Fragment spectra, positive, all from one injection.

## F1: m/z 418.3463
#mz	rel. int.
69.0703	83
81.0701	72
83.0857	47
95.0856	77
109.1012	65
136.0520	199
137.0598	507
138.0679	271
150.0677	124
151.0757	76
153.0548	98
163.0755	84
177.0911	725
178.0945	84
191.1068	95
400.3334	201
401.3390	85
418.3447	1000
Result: Low-mass fragments fit 109.1012 C8H13+, 95.0856 C7H11+, 83.0857 C6H11+, 81.0701 C6H9+, 69.0703 C5H9+. It comes off at 5.8 min.

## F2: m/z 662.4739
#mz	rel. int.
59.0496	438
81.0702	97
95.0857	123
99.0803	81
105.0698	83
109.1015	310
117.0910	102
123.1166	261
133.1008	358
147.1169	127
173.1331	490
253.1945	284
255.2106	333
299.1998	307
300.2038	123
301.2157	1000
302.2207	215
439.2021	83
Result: Candidate ion formulas, none certain: C37H64N3O7+, score 0.09. Low-mass fragments fit 173.1331 C13H17+, 147.1169 C11H15+, 133.1008 C10H13+, 123.1166 C9H15+, 109.1015 C8H13+, 105.0698 C8H9+, 95.0857 C7H11+, 81.0702 C6H9+, 59.0496 C3H7O+. It comes off at 5.8 min.

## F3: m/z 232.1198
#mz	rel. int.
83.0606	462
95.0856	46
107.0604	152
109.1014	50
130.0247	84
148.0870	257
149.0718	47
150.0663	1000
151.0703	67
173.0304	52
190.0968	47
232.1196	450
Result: C11H14N5O+; most likely C11H13N5O as [M+H]+. No structure assigned. Confidence 0.82. It comes off at 5.8 min.
Assigned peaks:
83.0606: C4H7N2+
95.0856: C7H11+
107.0604: C6H7N2+
109.1014: C8H13+
148.0870: C8H10N3+ (C3H4N2O lost)
149.0718: C8H9N2O+ (C3H5N3 lost)
150.0663: C7H8N3O+ (C4H6N2 lost)
190.0968: C10H12N3O+ (CH2N2 lost)
232.1196: C11H14N5O+ (precursor)

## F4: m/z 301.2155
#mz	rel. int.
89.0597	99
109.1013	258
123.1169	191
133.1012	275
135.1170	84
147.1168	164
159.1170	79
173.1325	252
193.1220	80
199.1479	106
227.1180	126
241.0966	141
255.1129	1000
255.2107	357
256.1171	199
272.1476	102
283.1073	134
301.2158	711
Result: The ion is C20H29O2+. It comes off at 5.9 min.

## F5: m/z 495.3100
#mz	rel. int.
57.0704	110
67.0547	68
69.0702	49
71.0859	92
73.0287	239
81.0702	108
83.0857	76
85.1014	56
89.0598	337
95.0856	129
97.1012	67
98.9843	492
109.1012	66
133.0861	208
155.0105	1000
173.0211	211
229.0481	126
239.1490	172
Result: C24H48O8P+; most likely C24H47O8P as [M+H]+. No structure assigned. Confidence 0.94. It comes off at 5.9 min.
Assigned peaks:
57.0704: C4H9+
67.0547: C5H7+
69.0702: C5H9+
71.0859: C5H11+
73.0287: C3H5O2+
81.0702: C6H9+
83.0857: C6H11+
85.1014: C6H13+
89.0598: C4H9O2+
95.0856: C7H11+
97.1012: C7H13+
98.9843: H4O4P+
109.1012: C8H13+
133.0861: C6H13O3+
155.0105: C3H8O5P+
173.0211: C3H10O6P+
229.0481: C6H14O7P+

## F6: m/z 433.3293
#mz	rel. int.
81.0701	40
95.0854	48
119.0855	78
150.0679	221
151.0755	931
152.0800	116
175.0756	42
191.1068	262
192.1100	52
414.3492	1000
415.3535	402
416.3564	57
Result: Ion formula probably C27H45O4+. This scan alone may not settle the call. Some main peaks are unassigned, so the spectrum may be mixed. It comes off at 5.8 min.

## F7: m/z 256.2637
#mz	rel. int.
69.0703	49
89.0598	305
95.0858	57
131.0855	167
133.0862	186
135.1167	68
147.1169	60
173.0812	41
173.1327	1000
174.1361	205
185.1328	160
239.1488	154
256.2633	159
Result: Ion formula probably C16H34NO+. This scan alone may not settle the call. Some main peaks are unassigned, so the spectrum may be mixed. It comes off at 5.9 min.

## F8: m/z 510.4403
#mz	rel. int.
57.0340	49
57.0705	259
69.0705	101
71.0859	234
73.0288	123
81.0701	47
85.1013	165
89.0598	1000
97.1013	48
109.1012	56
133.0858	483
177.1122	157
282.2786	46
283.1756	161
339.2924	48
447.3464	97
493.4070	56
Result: C27H60NO7+; most likely C27H56O7 as [M+NH4]+. No structure assigned. This scan alone may not settle the call. Confidence 0.85. It comes off at 5.8 min.
Assigned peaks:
57.0340: C3H5O+
57.0705: C4H9+
69.0705: C5H9+
71.0859: C5H11+
73.0288: C3H5O2+
81.0701: C6H9+
85.1013: C6H13+
97.1013: C7H13+
109.1012: C8H13+
283.1756: C12H27O7+
Chance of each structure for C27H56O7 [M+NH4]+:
CCCCCCCCCCCCCCCOCCOCCOCCOCCOCCOCCO 0.41
something else 0.59

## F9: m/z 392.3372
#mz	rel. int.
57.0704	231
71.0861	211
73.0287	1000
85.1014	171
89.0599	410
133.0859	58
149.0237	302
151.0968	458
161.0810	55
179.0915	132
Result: C21H46NO5+; most likely C21H42O5 as [M+NH4]+. No structure assigned. Confidence 0.78. It comes off at 5.8 min.
Assigned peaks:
57.0704: C4H9+
71.0861: C5H11+
73.0287: C3H5O2+
85.1014: C6H13+
151.0968: C6H15O4+
161.0810: C7H13O4+
179.0915: C7H15O5+
Chance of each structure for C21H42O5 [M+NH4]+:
CCCCCCCCCCCCCCOCCOCCOCCOC=O (in silico) 0.19
something else 0.81

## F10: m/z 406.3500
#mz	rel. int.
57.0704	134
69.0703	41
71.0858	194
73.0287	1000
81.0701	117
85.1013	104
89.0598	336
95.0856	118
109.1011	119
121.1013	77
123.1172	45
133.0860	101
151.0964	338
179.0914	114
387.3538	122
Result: Ion formula probably C22H48NO5+. This scan alone may not settle the call. Confidence 0.75. It comes off at 5.9 min.
Assigned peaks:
57.0704: C4H9+
69.0703: C5H9+
71.0858: C5H11+
73.0287: C3H5O2+
81.0701: C6H9+
85.1013: C6H13+
95.0856: C7H11+
109.1011: C8H13+
121.1013: C9H13+
123.1172: C9H15+
151.0964: C6H15O4+
179.0914: C7H15O5+
Chance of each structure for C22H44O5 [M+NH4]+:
CCCCCCCCCCCCCCCOCCOCCOCCOC=O (in silico) 0.12
something else 0.88

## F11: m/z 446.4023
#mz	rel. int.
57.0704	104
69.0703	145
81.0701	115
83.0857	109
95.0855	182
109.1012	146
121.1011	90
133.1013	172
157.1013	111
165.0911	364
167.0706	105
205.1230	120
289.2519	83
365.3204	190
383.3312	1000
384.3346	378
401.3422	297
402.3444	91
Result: Low-mass fragments fit 157.1013 C12H13+, 133.1013 C10H13+, 121.1011 C9H13+, 109.1012 C8H13+, 95.0855 C7H11+, 83.0857 C6H11+, 81.0701 C6H9+, 69.0703 C5H9+, 57.0704 C4H9+. It comes off at 5.8 min.

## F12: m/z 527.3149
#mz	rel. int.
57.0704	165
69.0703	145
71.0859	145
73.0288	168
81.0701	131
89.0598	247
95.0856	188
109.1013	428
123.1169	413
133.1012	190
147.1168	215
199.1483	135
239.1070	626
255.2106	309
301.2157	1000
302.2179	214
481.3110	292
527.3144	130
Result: Mass differences fit CH2O2 to 481.3110. Low-mass fragments fit 147.1168 C11H15+, 133.1012 C10H13+, 123.1169 C9H15+, 109.1013 C8H13+, 95.0856 C7H11+, 89.0598 C4H9O2+, 81.0701 C6H9+, 73.0288 C3H5O2+, 71.0859 C5H11+, 69.0703 C5H9+, 57.0704 C4H9+. Possible markers: 89.0598 (polyethylene glycol unit). It comes off at 5.8 min.

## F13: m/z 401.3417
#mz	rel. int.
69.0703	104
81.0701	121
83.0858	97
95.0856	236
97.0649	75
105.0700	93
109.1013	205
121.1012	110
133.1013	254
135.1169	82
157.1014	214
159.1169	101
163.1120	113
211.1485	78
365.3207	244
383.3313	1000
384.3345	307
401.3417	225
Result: Tentatively 7-Oxocholesterol, CC(C)CCCC(C)C1CCC2C3C(=O)C=C4CC(O)CCC4(C)C3CCC12C or a related isomer (C27H44O2, [M+H]+). Confidence 0.52. It comes off at 5.8 min.
Assigned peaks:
69.0703: C5H9+
81.0701: C6H9+
83.0858: C6H11+
95.0856: C7H11+
97.0649: C6H9O+
105.0700: C8H9+
109.1013: C8H13+
121.1012: C9H13+
133.1013: C10H13+
135.1169: C10H15+
157.1014: C12H13+
159.1169: C12H15+
163.1120: C11H15O+
211.1485: C16H19+
365.3207: C27H41+ (2 H2O lost)
383.3313: C27H43O+ (H2O lost)
401.3417: C27H45O2+ (precursor)
Chance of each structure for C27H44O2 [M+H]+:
7-Oxocholesterol, CC(C)CCCC(C)C1CCC2C3C(=O)C=C4CC(O)CCC4(C)C3CCC12C 0.28
alfacalcidol, C=C1C(=CC=C2CCCC3(C)C2CCC3C(C)CCCC(C)C)CC(O)CC1O 0.12
cholesta-5,7-dien-3beta,25-diol, CC(CCCC(C)(C)O)C1CCC2C3=CC=C4CC(O)CCC4(C)C3CCC21C 0.06
C=C1CCC(O)CC1=CC=C1CC(O)CC2(C)C1CCC2C(C)CCCC(C)C 0.04
cholesta-5,7-dien-3beta,4beta-diol, CC(C)CCCC(C)C1CCC2C3=CC=C4C(O)C(O)CCC4(C)C3CCC21C 0.04
something else 0.46

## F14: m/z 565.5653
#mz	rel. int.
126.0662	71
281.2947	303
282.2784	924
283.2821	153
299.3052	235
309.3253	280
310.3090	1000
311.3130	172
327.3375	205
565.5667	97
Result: Likely N-[2-(hexadecanoylamino)ethyl]octadecanamide, CCCCCCCCCCCCCCCCCC(=O)NCCNC(=O)CCCCCCCCCCCCCCC or a close isomer (C36H72N2O2, [M+H]+). Confidence 0.73. It comes off at 5.8 min.
Assigned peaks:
281.2947: C18H37N2+
282.2784: C18H36NO+
299.3052: C18H39N2O+
309.3253: C20H41N2+
310.3090: C20H40NO+
327.3375: C20H43N2O+
565.5667: C36H73N2O2+ (precursor)
Chance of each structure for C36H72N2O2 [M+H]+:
N-[2-(hexadecanoylamino)ethyl]octadecanamide, CCCCCCCCCCCCCCCCCC(=O)NCCNC(=O)CCCCCCCCCCCCCCC 0.73
something else 0.27

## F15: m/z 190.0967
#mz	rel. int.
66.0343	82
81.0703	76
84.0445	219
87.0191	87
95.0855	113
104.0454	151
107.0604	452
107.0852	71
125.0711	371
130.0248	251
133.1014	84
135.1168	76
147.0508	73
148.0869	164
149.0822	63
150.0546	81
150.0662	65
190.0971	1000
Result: C10H12N3O+; most likely C10H11N3O as [M+H]+. No structure assigned. Confidence 0.89. It comes off at 5.8 min.
Assigned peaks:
66.0343: C4H4N+
81.0703: C6H9+
84.0445: C4H6NO+
95.0855: C7H11+ (C3HN3O lost)
107.0604: C6H7N2+ (C4H5NO lost)
107.0852: C8H11+ (C2HN3O lost)
125.0711: C6H9N2O+ (C4H3N lost)
148.0869: C8H10N3+ (C2H2O lost)
150.0662: C7H8N3O+ (C3H4 lost)
190.0971: C10H12N3O+ (precursor)
Chance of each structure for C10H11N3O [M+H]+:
Cc1cc(C)n2c(=O)cc(C)nc2n1 (in silico) 0.22
something else 0.78

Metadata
Species: Rattus norvegicus
MS platform: Q Exactive
Study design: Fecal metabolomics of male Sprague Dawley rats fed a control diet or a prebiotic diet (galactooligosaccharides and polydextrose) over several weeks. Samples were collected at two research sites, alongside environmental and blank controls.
Material: feces
Study: ONR RatStudy
Accession: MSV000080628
